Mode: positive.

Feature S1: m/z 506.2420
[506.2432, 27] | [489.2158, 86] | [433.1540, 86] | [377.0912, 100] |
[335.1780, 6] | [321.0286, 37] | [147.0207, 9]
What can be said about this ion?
Likely formula C23H38O7P2 ([M+NH4]+, ion C23H42NO7P2+). RT = 122 s.
Possible structures for C23H38O7P2 [M+NH4]+ (probability): 0.18 CC(C)(C)c1cc(C(C)(C)C)c(OP2OCC3(CO2)COP(=O)(O)OC3)c(C(C)(C)C)c1 (in silico); 0.82 not listed
Assigned peaks: 147.0207 C5H8O3P+; 321.0286 C11H15O7P2+ loss of C12H27N; 335.1780 C19H28O3P+ loss of C4H14NO4P; 377.0912 C15H23O7P2+ loss of C8H19N; 433.1540 C19H31O7P2+ loss of C4H11N; 489.2158 C23H39O7P2+ loss of NH3; 506.2432 precursor

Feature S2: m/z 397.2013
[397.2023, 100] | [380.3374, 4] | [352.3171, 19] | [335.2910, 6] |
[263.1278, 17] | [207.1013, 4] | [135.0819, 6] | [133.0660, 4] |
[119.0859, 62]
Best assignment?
The ion is C24H29O5+. This scan alone may not settle the call. RT = 123 s.
Possible structures for C24H30O6 [M+H-H2O]+ (probability): 0.17 Dimethyldibenzylidene sorbitol, Cc1ccc(C2OC3COC(c4ccc(C)c(C)c4)OC3C(C(O)CO)O2)cc1C; 0.06 Cc1ccc(C)c(C2OC3COC(c4cc(C)ccc4C)OC3C(C(O)CO)O2)c1; 0.77 not listed
Assigned peaks: 119.0859 C9H11+; 207.1013 C12H15O3+ loss of C12H14O2; 263.1278 C15H19O4+ loss of C9H10O; 397.2023 precursor

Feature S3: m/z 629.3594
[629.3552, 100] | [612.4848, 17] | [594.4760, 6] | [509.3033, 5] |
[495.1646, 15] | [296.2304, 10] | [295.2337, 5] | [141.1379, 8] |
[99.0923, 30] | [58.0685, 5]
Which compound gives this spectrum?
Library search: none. No confident formula. By mass alone: 141.1379 C8H17N2+, 99.0923 C5H11N2+. RT = 123 s

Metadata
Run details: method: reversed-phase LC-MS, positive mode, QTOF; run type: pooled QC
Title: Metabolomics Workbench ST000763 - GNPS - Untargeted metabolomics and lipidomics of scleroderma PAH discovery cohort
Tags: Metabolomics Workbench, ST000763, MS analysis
